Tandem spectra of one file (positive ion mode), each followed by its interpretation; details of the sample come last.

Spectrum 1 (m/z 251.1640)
59.050 : 26 "C3H7O+";
69.071 : 26 "C5H9+";
83.086 : 24 "C6H11+";
95.086 : 32 "C7H11+";
97.065 : 25 "C6H9O+";
107.086 : 29 "C8H11+";
109.065 : 28 "C7H9O+";
109.102 : 37 "C8H13+";
111.044 : 29 "C6H7O2+";
113.060 : 25 "C6H9O2+";
119.086 : 24 "C9H11+";
121.101 : 38;
123.081 : 100;
125.060 : 28 "C7H9O2+";
137.096 : 26;
147.117 : 24 "C11H15+";
167.107 : 26 "C10H15O2+ loss of C5H8O";
191.143 : 29 "C13H19O+ loss of C2H4O2";
193.084 : 44;
193.122 : 29 "C12H17O2+ loss of C3H6O";
233.153 : 25 "C15H21O2+ loss of H2O";
251.164 : 47 "precursor"
Interpretation: Likely formula C15H22O3 ([M+H]+, ion C15H23O3+). tR 858 s.

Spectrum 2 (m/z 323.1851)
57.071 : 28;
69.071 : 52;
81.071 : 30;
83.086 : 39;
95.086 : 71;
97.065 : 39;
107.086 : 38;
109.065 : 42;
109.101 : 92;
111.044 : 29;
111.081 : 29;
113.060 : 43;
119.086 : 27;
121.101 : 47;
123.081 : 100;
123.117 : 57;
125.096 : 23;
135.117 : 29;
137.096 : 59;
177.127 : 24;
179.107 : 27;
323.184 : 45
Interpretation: Neutral losses: C6H10O4 to 177.127. Tentative formulas, best first: C18H27O5+ (100% of fragment height). The first would be C18H26O5 as [M+H]+. If C18H27O5+: peaks explained: 179.107 C11H15O2+, 177.127 C12H17O+, 135.117 C10H15+, 125.096 C8H13O+, 123.117 C9H15+, 119.086 C9H11+, 113.060 C6H9O2+, 111.081 C7H11O+, 111.044 C6H7O2+, 109.101 C8H13+, 109.065 C7H9O+, 107.086 C8H11+, 97.065 C6H9O+, 95.086 C7H11+, 83.086 C6H11+, 81.071 C6H9+, 69.071 C5H9+, 57.071 C4H9+. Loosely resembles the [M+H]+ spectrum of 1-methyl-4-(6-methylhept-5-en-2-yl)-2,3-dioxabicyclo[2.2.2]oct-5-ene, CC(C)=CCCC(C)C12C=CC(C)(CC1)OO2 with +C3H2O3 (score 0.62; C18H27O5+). tR 859 s.

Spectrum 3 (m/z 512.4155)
57.071 : 9 "C4H9+";
69.071 : 10 "C5H9+";
71.086 : 5 "C5H11+";
81.071 : 5 "C6H9+";
83.086 : 7 "C6H11+";
85.102 : 5 "C6H13+";
87.045 : 5 "C4H7O2+";
89.060 : 100 "C4H9O2+";
95.086 : 11 "C7H11+";
97.065 : 7 "C6H9O+";
97.102 : 5 "C7H13+";
99.045 : 4 "C5H7O2+";
107.071 : 4 "C4H11O3+";
107.086 : 5 "C8H11+";
109.101 : 12 "C8H13+";
113.060 : 4 "C6H9O2+";
121.102 : 7;
123.081 : 13;
123.117 : 8 "C9H15+";
133.086 : 66;
177.112 : 16 "C8H17O4+";
327.201 : 36 "C14H31O8+"
Interpretation: Likely formula C26H54O8 ([M+NH4]+, ion C26H58NO8+). tR 859 s.
Candidates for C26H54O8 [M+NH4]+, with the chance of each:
- Dodecylheptaglycol, CCCCCCCCCCCCOCCOCCOCCOCCOCCOCCOCCO (0.30)
- CCCCCCCCCCC(C)OCCOCCOCCOCCOCCOCCOCCO (in silico) (0.05)
- not listed (0.65)

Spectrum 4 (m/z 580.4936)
57.071 : 55 "C4H9+";
69.071 : 26 "C5H9+";
83.086 : 19 "C6H11+";
95.086 : 29 "C7H11+";
97.065 : 22 "C6H9O+";
107.086 : 24 "C8H11+";
109.102 : 30 "C8H13+";
113.060 : 15 "C6H9O2+";
121.101 : 16;
123.081 : 25;
123.117 : 16 "C9H15+";
149.096 : 57 "C10H13O+";
165.091 : 14 "C10H13O2+";
191.106 : 33 "C12H15O2+";
201.164 : 30 "C15H21+";
229.159 : 69 "C16H21O+";
247.169 : 57 "C16H23O2+";
257.154 : 22 "C17H21O2+";
275.164 : 100 "C17H23O3+";
293.174 : 40 "C17H25O4+";
311.184 : 22;
517.461 : 73 "C34H61O3+ loss of CH5NO2"
Interpretation: Likely formula C35H62O5 ([M+NH4]+, ion C35H66NO5+). tR 860 s.

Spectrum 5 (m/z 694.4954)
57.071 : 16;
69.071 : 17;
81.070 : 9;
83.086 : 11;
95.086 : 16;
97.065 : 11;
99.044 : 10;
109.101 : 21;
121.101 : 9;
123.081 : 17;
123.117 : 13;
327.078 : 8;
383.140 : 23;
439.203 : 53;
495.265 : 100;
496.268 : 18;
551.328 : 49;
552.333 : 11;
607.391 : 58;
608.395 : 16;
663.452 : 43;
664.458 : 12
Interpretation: Neutral losses: CH5N to 663.452. Fragments with one fitting formula: 83.086 C6H11+, 69.071 C5H9+, 57.071 C4H9+. Tentative formulas, best first: C36H72NO9S+ (100% of fragment height). tR 860 s.

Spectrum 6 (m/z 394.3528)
57.071 : 13 "C4H9+";
69.071 : 27 "C5H9+";
71.086 : 12 "C5H11+";
81.071 : 16 "C6H9+";
83.086 : 18 "C6H11+";
89.060 : 100;
95.086 : 26 "C7H11+";
97.065 : 16 "C6H9O+";
97.102 : 11 "C7H13+";
99.044 : 10 "C5H7O2+";
107.071 : 11 "C4H11O3+";
107.086 : 11 "C8H11+";
109.065 : 10 "C7H9O+";
109.101 : 37 "C8H13+";
111.081 : 10 "C7H11O+";
113.060 : 9 "C6H9O2+";
121.101 : 17;
123.081 : 30;
123.117 : 21 "C9H15+";
133.086 : 49;
137.096 : 13;
195.123 : 90 "C8H19O5+"
Interpretation: Likely formula C21H44O5 ([M+NH4]+, ion C21H48NO5+). This scan alone may not settle the call. tR 861 s.
Candidates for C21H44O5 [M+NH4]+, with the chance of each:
- 2-[2-[2-(2-tridecoxyethoxy)ethoxy]ethoxy]ethanol, CCCCCCCCCCCCCOCCOCCOCCOCCO (0.12)
- 2-[2-[2-(2-tridecan-7-yloxyethoxy)ethoxy]ethoxy]ethanol, CCCCCCC(CCCCCC)OCCOCCOCCOCCO (0.06)
- CCCCCCCCCCCC(C)OCCOCCOCCOCCO (in silico) (0.04)
- not listed (0.78)

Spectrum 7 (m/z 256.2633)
57.071 : 4 "C4H9+";
69.071 : 3 "C5H9+";
71.086 : 2 "C5H11+";
74.061 : 2 "C3H8NO+";
83.086 : 2 "C6H11+";
88.076 : 10 "C4H10NO+";
95.086 : 4 "C7H11+";
97.065 : 4 "C6H9O+";
101.060 : 2;
102.092 : 5 "C5H12NO+";
107.086 : 2 "C8H11+";
109.065 : 2;
109.101 : 4 "C8H13+";
111.044 : 7;
111.081 : 4 "C7H11O+";
113.060 : 3;
121.101 : 4;
123.080 : 4;
137.096 : 6;
199.083 : 3;
200.076 : 8;
256.263 : 100 "precursor"
Interpretation: Likely formula C16H33NO ([M+H]+, ion C16H34NO+). tR 862 s.
Candidates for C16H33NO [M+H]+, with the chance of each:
- Palmitamide, CCCCCCCCCCCCCCCC(N)=O (0.21)
- not listed (0.79)

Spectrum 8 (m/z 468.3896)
57.071 : 9 "C4H9+";
69.071 : 14 "C5H9+";
71.086 : 6 "C5H11+";
81.071 : 9 "C6H9+";
83.086 : 11 "C6H11+";
89.060 : 100;
95.086 : 15 "C7H11+";
97.065 : 9 "C6H9O+";
97.102 : 7 "C7H13+";
99.044 : 5 "C5H7O2+";
107.086 : 6 "C8H11+";
109.102 : 15 "C8H13+";
113.060 : 5 "C6H9O2+";
121.101 : 8;
123.042 : 5;
123.081 : 11;
123.117 : 10 "C9H15+";
133.086 : 60;
135.117 : 5 "C10H15+";
137.096 : 5;
177.112 : 17;
283.175 : 46 "C12H27O7+"
Interpretation: Likely formula C24H50O7 ([M+NH4]+, ion C24H54NO7+). tR 863 s.
Candidates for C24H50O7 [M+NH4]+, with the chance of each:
- Hexaethylene glycol monododecyl ether, CCCCCCCCCCCCOCCOCCOCCOCCOCCOCCO (0.38)
- CCCCCCCCCCC(C)OCCOCCOCCOCCOCCOCCO (in silico) (0.05)
- not listed (0.57)

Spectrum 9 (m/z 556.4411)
57.071 : 11 "C4H9+";
69.071 : 16 "C5H9+";
71.086 : 9 "C5H11+";
81.071 : 9 "C6H9+";
83.086 : 11 "C6H11+";
89.060 : 100 "C4H9O2+";
95.086 : 17 "C7H11+";
97.065 : 8 "C6H9O+";
97.102 : 8 "C7H13+";
99.044 : 8 "C5H7O2+";
107.086 : 6 "C8H11+";
109.101 : 20 "C8H13+";
113.060 : 7 "C6H9O2+";
121.101 : 10;
123.042 : 6;
123.081 : 18;
123.117 : 13 "C9H15+";
133.086 : 66;
137.096 : 7;
137.132 : 6 "C10H17+";
177.112 : 16 "C8H17O4+";
371.227 : 24 "C16H35O9+"
Interpretation: Likely formula C28H58O9 ([M+NH4]+, ion C28H62NO9+). This scan alone may not settle the call. tR 863 s.
Candidates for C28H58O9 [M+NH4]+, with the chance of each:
- Octaethylene glycol monododecyl ether, CCCCCCCCCCCCOCCOCCOCCOCCOCCOCCOCCOCCO (0.40)
- CCCCCCOCCOCCOCCOCCOCCOCCOCCOCCOCCCCCC (0.03)
- not listed (0.57)

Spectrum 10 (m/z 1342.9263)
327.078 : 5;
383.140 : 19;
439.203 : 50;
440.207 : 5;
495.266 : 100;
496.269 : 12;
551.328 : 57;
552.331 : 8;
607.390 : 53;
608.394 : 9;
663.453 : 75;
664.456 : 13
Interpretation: Ion formula C84H130NO8P2+; adduct and structure open. Another ion of the same compound would help confirm this. Some main peaks are unassigned, so the spectrum may be mixed. tR 864 s.

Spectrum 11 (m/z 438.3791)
57.071 : 10 "C4H9+";
69.071 : 9 "C5H9+";
71.086 : 6 "C5H11+";
81.071 : 4 "C6H9+";
83.086 : 7 "C6H11+";
89.060 : 100;
95.086 : 10 "C7H11+";
97.065 : 7 "C6H9O+";
99.044 : 5 "C5H7O2+";
107.071 : 4 "C4H11O3+";
109.102 : 12 "C8H13+";
121.101 : 6;
123.081 : 10;
123.117 : 7 "C9H15+";
133.086 : 59;
151.096 : 7 "C6H15O4+";
177.112 : 10;
195.122 : 5 "C8H19O5+";
239.149 : 63 "C10H23O6+";
240.152 : 4;
327.077 : 7
Interpretation: Likely formula C23H48O6 ([M+NH4]+, ion C23H52NO6+). tR 864 s.
Candidates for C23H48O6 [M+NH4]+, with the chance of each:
- 2-[2-[2-[2-(2-tridecoxyethoxy)ethoxy]ethoxy]ethoxy]ethanol, CCCCCCCCCCCCCOCCOCCOCCOCCOCCO (0.30)
- not listed (0.70)

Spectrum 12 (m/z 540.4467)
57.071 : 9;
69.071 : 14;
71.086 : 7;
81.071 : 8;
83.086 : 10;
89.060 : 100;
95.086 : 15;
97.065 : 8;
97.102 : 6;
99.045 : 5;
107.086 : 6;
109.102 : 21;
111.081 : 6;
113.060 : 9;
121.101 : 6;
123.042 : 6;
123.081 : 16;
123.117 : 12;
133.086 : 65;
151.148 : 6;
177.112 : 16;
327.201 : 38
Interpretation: Fragments with one fitting formula: 97.102 C7H13+, 89.060 C4H9O2+, 83.086 C6H11+, 71.086 C5H11+, 69.071 C5H9+, 57.071 C4H9+. tR 865 s.

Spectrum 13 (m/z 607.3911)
57.071 : 20 "C4H9+";
69.071 : 15 "C5H9+";
81.071 : 9 "C6H9+";
83.086 : 10 "C6H11+";
95.086 : 15 "C7H11+";
97.065 : 14 "C6H9O+";
99.045 : 9;
107.086 : 8 "C8H11+";
109.102 : 18 "C8H13+";
113.060 : 7;
121.102 : 8;
123.081 : 16;
123.117 : 12 "C9H15+";
327.078 : 26;
383.141 : 43 "C22H24O4P+";
439.203 : 69 "C26H32O4P+";
440.206 : 12;
495.266 : 100 "C30H40O4P+";
496.270 : 19;
551.328 : 45 "C34H48O4P+ loss of C4H8";
552.334 : 11;
607.395 : 11 "precursor"
Interpretation: Likely formula C38H55O4P ([M+H]+, ion C38H56O4P+). tR 872 s.
Candidates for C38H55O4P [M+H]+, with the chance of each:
- CC(C)(C)c1ccc(OP(=O)(Oc2ccc(C(C)(C)C)cc2C(C)(C)C)Oc2ccc(C(C)(C)C)cc2C(C)(C)C)cc1 (in silico) (0.20)
- not listed (0.80)

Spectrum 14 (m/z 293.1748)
69.071 : 14 "C5H9+";
74.061 : 100;
83.086 : 11 "C6H11+";
95.086 : 18 "C7H11+";
97.065 : 11 "C6H9O+";
107.086 : 16 "C8H11+";
109.065 : 12 "C7H9O+";
109.102 : 25 "C8H13+";
111.081 : 11 "C7H11O+";
119.086 : 14 "C9H11+";
121.101 : 19;
123.081 : 54;
123.117 : 16 "C9H15+";
137.096 : 15;
163.076 : 11 "C10H11O2+";
175.075 : 13 "C11H11O2+";
179.106 : 12 "C11H15O2+";
219.138 : 90 "C14H19O2+ loss of C3H6O2";
220.142 : 31;
221.081 : 12 "C12H13O4+ loss of C5H12";
235.132 : 13 "C14H19O3+ loss of C3H6O";
293.173 : 18 "precursor"
Interpretation: Likely formula C17H24O4 ([M+H]+, ion C17H25O4+). tR 873 s.

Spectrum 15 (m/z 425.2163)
89.061 : 44 "C4H9O2+";
109.102 : 12 "C8H13+";
123.042 : 60 "C5H8NaO2+";
123.081 : 14;
133.086 : 28;
137.058 : 14 "C6H10NaO2+";
177.089 : 16 "C9H14NaO2+";
179.068 : 18 "C8H12NaO3+";
181.084 : 28 "C8H14NaO3+";
193.084 : 14 "C9H14NaO3+";
195.100 : 16 "C9H16NaO3+";
223.095 : 15 "C10H16NaO4+";
237.110 : 37 "C11H18NaO4+";
239.149 : 23 "C10H23O6+";
251.127 : 11;
253.142 : 17;
295.151 : 13 "C14H24NaO5+";
343.131 : 12;
351.180 : 20;
365.194 : 11 "C18H30NaO6+ loss of C2H4O2";
385.179 : 11;
425.211 : 100
Interpretation: Likely formula C20H34O8 ([M+Na]+, ion C20H34NaO8+). tR 877 s.

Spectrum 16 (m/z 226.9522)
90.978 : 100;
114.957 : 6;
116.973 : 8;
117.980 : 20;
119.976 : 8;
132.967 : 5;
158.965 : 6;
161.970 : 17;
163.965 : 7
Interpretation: Likely inorganic or metal-containing ion. tR 879 s.

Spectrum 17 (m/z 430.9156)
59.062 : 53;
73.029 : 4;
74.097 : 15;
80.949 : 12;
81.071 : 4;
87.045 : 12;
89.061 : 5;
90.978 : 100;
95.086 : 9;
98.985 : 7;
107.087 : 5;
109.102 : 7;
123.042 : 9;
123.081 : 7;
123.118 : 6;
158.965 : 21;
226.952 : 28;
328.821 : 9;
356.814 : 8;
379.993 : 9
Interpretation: Fragments with one fitting formula: 89.061 C4H9O2+, 87.045 C4H7O2+, 74.097 C4H12N+, 59.062 C2H7N2+. tR 880 s.

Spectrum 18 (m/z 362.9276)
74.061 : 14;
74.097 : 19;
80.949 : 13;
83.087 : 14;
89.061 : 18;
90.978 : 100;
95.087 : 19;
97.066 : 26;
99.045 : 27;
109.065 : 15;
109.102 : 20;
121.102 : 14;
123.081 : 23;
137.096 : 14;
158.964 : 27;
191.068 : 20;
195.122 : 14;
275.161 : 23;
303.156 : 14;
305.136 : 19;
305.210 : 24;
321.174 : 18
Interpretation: Fragments with one fitting formula: 95.087 C7H11+, 89.061 C4H9O2+, 83.087 C6H11+, 74.097 C4H12N+, 74.061 C3H8NO+. tR 880 s.

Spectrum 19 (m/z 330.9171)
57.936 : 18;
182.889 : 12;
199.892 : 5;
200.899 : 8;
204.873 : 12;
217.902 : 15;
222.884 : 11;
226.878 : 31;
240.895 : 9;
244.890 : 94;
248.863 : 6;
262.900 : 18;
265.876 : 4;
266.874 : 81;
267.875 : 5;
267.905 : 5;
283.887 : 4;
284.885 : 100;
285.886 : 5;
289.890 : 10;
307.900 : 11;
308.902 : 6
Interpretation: Likely inorganic or metal-containing ion. tR 882 s.

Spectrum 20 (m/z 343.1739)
80.024 : 4;
87.045 : 6 "C4H7O2+";
89.061 : 23 "C4H9O2+";
97.066 : 6 "C6H9O+";
101.060 : 5 "C5H9O2+";
123.042 : 31 "C5H8NaO2+";
133.086 : 16;
137.058 : 8 "C6H10NaO2+";
138.066 : 4;
181.084 : 22 "C8H14NaO3+";
183.063 : 16 "C7H12NaO4+";
197.079 : 9 "C8H14NaO4+";
197.116 : 4 "C9H18NaO3+";
209.876 : 5;
211.095 : 21 "C9H16NaO4+";
239.888 : 5;
255.121 : 31;
269.136 : 12 "C12H22NaO5+ loss of C3H6O2";
269.898 : 6;
297.892 : 13;
327.203 : 7;
343.174 : 100 "precursor"
Interpretation: Tentative composition C15H28NaO7+. Another ion of the same compound would help confirm this. tR 882 s.

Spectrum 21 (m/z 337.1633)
69.071 : 4 "C5H9+";
83.087 : 4 "C6H11+";
95.086 : 7 "C7H11+";
97.066 : 7 "C6H9O+";
109.066 : 4 "C7H9O+";
109.102 : 4 "C8H13+";
121.102 : 5;
123.042 : 8 "C5H8NaO2+";
123.081 : 9;
125.022 : 6 "C4H6NaO3+";
223.096 : 4;
232.872 : 4;
235.131 : 12 "C12H20NaO3+";
249.148 : 5;
272.868 : 5;
273.849 : 4;
277.142 : 7 "C14H22NaO4+ loss of C2H4O2";
279.122 : 23;
279.159 : 7;
290.879 : 7;
295.119 : 4 "C13H20NaO6+ loss of C3H6";
337.164 : 100 "precursor"
Interpretation: Tentative composition C16H26NaO6+. tR 882 s.

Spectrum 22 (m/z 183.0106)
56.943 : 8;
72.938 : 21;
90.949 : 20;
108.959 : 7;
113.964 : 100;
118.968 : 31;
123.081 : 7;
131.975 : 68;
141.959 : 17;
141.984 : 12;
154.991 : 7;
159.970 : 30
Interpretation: Likely inorganic or metal-containing ion. tR 883 s.

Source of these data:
Listed for the study as a whole: Synechococcus, environmental samples
Acquired on: Q Exactive
Run details: method: Pos mode, MS2
Project: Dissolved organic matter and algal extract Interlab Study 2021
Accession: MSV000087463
